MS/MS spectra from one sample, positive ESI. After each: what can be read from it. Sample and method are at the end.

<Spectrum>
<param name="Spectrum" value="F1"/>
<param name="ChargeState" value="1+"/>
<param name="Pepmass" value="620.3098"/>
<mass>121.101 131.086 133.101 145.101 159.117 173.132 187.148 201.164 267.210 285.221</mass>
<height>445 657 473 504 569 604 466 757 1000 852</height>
<ann>"C9H13+" "C10H11+" "C10H13+" "" "C12H15+" "C13H17+" "C14H19+" "C15H21+" "C20H27+" "C20H29O+"</ann>
</Spectrum>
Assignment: Ion formula probably C29H50NO11S+. Another ion of the same compound would help confirm this. Retention time: 9.9 min.

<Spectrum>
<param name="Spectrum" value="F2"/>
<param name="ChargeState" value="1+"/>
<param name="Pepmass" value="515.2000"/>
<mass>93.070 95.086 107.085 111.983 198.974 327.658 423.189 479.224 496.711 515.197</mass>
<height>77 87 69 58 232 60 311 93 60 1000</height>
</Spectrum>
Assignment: Mass differences fit HCl to 479.224. Low-mass fragments fit 107.085 C8H11+, 95.086 C7H11+, 93.070 C7H9+. Formula: undetermined. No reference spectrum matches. Retention time: 10.3 min.

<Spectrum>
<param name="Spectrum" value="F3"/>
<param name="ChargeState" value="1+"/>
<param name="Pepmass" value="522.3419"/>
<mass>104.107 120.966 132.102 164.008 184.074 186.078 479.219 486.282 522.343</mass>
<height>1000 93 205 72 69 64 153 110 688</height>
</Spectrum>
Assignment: Low-mass fragments fit 132.102 C6H14NO2+, 104.107 C5H14NO+. Possible markers: 104.107 (choline). Formula: undetermined. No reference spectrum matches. Retention time: 9.7 min.

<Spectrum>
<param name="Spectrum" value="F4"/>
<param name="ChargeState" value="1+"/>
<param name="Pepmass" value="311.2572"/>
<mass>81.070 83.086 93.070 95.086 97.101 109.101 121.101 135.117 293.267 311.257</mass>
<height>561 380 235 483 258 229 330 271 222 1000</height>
<ann>"C6H9+" "C6H11+" "C7H9+" "C7H11+" "C7H13+" "C8H13+" "C9H13+ loss of C10H22O3" "C10H15+ loss of C9H20O3" "" "C19H35O3+ precursor"</ann>
</Spectrum>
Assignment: The ion is C19H35O3+. Retention time: 9.6 min.

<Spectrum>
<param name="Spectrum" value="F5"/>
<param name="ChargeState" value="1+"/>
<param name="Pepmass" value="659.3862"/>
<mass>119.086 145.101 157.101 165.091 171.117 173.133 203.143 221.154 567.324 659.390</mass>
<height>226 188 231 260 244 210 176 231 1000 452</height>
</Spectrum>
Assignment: Low-mass fragments fit 173.133 C13H17+, 171.117 C13H15+, 157.101 C12H13+, 119.086 C9H11+. Ranked ion formulas (unconfirmed): C41H56O5P+, score 0.13. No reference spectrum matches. Retention time: 13.1 min.

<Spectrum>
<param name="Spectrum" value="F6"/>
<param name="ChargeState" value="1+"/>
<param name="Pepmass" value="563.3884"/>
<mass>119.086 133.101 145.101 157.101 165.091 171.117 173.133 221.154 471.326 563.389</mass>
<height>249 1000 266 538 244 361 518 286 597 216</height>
<ann>"C9H11+" "C10H13+" "" "C12H13+" "C10H13O2+" "C13H15+" "C13H17+" "C14H21O2+" "C33H43O2+ loss of C7H8" "C40H51O2+ precursor"</ann>
</Spectrum>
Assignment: Likely formula C40H50O2 ([M+H]+, ion C40H51O2+). Likely class: Prenol lipids. Retention time: 12.8 min.

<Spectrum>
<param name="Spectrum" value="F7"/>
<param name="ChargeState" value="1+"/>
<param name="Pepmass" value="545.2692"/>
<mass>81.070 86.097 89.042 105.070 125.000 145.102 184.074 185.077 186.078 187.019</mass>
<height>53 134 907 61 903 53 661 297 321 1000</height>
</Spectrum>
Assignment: Low-mass fragments fit 105.070 C8H9+, 86.097 C5H12N+, 81.070 C6H9+. Formula: undetermined. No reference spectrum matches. Retention time: 9.7 min.

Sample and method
Source given for the study: environmental samples
MS platform: Q Exactive
Material: seawater dissolved organic matter
Latitude and longitude as deposited: 34.85 N, 121.59 W
Method: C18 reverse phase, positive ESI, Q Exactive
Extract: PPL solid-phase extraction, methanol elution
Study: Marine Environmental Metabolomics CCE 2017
